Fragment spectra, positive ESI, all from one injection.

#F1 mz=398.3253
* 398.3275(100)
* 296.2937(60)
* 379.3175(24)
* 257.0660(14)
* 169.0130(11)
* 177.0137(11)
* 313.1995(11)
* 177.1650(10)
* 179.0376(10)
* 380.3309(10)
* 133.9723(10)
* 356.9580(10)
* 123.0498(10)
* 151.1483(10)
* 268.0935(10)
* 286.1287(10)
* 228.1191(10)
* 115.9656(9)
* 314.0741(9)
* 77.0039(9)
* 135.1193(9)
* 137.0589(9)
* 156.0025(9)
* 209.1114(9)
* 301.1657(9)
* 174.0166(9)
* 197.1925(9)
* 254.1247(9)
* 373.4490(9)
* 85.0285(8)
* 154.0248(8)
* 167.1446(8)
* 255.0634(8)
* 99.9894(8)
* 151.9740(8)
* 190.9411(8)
The ion is C23H44NO4+. A better scan would help confirm this. RT 8.3 min.

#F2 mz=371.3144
* 129.0552(100) [C6H9O3+]
* 147.0682(34)
* 240.9483(18)
* 241.1810(14) [C14H25O3+ loss of C8H18O]
* 168.9495(13)
* 339.6803(13)
* 157.9450(12)
* 101.0594(12) [C5H9O2+]
* 173.9541(11)
* 111.0468(10)
* 119.0456(9)
* 139.1109(9)
* 221.9677(9)
* 174.8980(9)
* 113.1376(8)
* 83.0498(8) [C5H7O+]
* 140.0221(8)
* 236.1768(8)
* 148.0662(8)
* 309.9194(8)
* 330.0685(8)
* 144.9967(7)
* 263.9320(7)
* 308.8533(7)
* 182.9593(7)
* 323.9024(7)
* 148.0109(7)
* 223.8515(7)
* 355.0677(7)
* 125.0613(7) [C7H9O2+]
* 219.0535(7)
* 242.1803(7)
* 328.9424(6)
* 330.3412(6)
* 369.1574(6)
* 212.9878(6)
Best ion formula, uncertain: C22H43O4+. RT 8.9 min.

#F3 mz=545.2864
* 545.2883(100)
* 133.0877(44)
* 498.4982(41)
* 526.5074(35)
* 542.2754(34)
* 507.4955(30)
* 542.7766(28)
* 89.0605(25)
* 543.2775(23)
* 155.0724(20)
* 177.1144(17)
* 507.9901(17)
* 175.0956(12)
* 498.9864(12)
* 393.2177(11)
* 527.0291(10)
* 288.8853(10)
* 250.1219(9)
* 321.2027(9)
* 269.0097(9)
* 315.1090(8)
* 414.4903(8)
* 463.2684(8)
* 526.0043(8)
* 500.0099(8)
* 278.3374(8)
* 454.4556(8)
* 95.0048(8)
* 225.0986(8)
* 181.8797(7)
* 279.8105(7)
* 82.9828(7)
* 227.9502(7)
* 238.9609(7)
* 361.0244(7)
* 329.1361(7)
No formula scored well. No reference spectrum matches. RT 4.8 min.

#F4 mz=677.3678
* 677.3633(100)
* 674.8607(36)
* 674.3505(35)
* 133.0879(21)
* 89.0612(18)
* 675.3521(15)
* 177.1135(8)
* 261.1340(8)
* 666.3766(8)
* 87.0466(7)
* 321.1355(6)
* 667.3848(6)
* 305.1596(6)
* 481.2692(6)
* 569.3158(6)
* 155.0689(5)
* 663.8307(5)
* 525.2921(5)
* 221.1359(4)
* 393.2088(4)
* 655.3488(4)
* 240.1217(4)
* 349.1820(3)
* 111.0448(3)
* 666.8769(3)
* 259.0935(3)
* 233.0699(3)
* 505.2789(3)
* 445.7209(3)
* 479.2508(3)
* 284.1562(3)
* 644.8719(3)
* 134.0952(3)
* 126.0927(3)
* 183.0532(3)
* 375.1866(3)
No formula scored well. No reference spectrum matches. RT 5.0 min.

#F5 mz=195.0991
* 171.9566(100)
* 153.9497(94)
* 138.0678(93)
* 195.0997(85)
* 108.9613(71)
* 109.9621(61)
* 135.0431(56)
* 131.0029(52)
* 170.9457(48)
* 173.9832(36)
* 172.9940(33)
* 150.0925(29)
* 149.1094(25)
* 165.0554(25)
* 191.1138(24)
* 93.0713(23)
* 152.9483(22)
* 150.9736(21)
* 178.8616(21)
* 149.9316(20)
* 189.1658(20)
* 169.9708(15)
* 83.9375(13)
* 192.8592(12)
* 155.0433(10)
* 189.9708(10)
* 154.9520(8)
Best ion formula, uncertain: C9H16NaO3+. A better scan would help confirm this. Some main peaks are unassigned, so the spectrum may be mixed. RT 4.5 min.

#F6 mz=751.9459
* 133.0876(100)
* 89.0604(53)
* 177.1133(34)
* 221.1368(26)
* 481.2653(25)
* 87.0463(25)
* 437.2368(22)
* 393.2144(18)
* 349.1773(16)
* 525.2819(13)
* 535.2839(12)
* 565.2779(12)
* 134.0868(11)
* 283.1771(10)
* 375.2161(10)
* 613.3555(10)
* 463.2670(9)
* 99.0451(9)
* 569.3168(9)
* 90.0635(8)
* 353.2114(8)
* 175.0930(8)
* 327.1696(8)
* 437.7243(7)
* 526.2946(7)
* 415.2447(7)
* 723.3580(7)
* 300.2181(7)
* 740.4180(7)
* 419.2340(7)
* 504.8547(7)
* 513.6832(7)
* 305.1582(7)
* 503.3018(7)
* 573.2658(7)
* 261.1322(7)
No formula scored well. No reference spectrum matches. RT 5.2 min.

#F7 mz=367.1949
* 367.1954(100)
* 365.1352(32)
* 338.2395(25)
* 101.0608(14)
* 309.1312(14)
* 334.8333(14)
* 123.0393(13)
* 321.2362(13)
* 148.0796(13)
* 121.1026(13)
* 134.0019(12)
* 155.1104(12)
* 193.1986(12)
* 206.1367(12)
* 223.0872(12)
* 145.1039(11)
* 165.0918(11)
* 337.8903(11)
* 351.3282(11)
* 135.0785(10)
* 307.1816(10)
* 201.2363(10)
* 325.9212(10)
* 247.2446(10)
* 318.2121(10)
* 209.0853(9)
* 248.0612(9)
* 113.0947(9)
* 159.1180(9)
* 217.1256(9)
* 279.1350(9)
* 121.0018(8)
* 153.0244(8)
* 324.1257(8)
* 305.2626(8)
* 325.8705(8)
No formula scored well. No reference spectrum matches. RT 10.2 min.

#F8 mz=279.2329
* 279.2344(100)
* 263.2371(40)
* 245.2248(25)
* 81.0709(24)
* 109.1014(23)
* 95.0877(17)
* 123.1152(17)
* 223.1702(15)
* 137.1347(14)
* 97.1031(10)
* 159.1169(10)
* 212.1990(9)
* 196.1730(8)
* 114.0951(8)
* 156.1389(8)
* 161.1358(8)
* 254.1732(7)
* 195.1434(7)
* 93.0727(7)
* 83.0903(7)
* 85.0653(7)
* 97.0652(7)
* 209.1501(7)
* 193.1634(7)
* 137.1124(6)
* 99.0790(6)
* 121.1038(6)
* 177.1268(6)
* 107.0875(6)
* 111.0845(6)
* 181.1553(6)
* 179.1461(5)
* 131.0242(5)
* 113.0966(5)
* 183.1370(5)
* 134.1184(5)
The ion is C18H31O2+. RT 9.9 min.

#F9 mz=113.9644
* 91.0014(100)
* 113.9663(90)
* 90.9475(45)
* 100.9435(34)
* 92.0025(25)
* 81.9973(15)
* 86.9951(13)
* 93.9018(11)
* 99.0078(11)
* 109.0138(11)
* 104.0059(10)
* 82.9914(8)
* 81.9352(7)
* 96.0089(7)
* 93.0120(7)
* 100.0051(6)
No formula scored well. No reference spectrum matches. RT 9.5 min.

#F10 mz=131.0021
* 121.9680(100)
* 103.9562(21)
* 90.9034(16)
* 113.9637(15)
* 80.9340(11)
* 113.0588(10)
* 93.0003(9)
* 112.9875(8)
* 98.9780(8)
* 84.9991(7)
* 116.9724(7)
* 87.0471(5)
Reads as inorganic or metal-containing ion. RT 7.6 min.

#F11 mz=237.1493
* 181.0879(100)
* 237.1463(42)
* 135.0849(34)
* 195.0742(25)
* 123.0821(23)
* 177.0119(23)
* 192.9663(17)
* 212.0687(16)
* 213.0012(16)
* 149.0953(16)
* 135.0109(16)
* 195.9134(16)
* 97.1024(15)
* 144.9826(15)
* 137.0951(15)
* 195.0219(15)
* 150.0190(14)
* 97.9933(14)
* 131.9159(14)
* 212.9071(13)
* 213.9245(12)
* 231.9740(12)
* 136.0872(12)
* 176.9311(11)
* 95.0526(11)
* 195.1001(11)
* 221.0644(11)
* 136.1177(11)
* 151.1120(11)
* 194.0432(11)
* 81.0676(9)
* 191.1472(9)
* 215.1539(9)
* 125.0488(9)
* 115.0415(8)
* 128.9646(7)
Best ion formula, uncertain: C14H21O3+. Some main peaks are unassigned, so the spectrum may be mixed. RT 6.3 min.

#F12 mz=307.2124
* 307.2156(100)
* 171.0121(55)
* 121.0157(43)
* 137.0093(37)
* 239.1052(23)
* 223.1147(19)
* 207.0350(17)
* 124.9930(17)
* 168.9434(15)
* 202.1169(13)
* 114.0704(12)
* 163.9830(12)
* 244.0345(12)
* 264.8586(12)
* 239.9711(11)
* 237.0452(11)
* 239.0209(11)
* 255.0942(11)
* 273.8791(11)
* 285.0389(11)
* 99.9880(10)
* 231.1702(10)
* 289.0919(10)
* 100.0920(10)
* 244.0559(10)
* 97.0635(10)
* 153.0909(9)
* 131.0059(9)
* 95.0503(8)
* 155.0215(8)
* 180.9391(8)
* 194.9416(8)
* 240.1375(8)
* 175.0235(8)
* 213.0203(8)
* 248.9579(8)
No formula scored well. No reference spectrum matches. RT 5.6 min.

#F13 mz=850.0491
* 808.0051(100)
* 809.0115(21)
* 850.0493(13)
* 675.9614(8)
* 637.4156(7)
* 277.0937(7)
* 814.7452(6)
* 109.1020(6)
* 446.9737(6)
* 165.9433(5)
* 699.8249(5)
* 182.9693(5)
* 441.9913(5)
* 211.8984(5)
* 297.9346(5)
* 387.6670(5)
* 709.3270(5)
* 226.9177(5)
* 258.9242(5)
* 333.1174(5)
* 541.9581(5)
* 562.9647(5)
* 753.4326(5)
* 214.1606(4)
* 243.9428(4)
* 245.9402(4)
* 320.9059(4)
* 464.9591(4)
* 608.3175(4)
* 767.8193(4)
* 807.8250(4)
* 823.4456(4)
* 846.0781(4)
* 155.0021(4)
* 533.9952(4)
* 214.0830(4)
Losses from the precursor: C3H6 to 808.0051. No formula scored well. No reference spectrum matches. RT 5.5 min.

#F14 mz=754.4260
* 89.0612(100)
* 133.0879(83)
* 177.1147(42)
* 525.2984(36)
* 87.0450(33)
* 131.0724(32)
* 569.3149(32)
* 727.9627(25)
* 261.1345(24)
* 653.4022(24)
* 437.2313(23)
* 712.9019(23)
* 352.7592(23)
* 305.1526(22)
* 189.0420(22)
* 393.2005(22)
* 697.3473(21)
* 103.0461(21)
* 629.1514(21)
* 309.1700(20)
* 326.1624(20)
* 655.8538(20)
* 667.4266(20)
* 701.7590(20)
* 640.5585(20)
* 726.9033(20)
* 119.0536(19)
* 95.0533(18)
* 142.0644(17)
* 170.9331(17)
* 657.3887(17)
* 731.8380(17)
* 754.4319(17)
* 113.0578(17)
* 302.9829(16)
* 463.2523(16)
No formula scored well. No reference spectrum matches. RT 5.3 min.

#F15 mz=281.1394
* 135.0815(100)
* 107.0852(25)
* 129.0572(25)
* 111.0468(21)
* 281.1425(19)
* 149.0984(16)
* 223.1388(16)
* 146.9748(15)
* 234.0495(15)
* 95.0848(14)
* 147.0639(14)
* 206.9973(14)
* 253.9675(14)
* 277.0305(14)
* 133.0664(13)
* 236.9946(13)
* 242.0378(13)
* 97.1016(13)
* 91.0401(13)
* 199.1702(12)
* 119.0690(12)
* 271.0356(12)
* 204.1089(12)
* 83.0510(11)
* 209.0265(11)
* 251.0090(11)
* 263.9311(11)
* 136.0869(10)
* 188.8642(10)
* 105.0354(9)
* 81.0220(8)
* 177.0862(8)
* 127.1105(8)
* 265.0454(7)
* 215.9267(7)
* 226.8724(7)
Best ion formula, uncertain: C15H21O5+. A better scan would help confirm this. RT 7.4 min.

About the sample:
Sample origin: Mus musculus
Instrument: maXis 4G
This injection: setting: germ-free; extract: methanol; material: peripheral blood plasma; dose: 10x dilution
Project: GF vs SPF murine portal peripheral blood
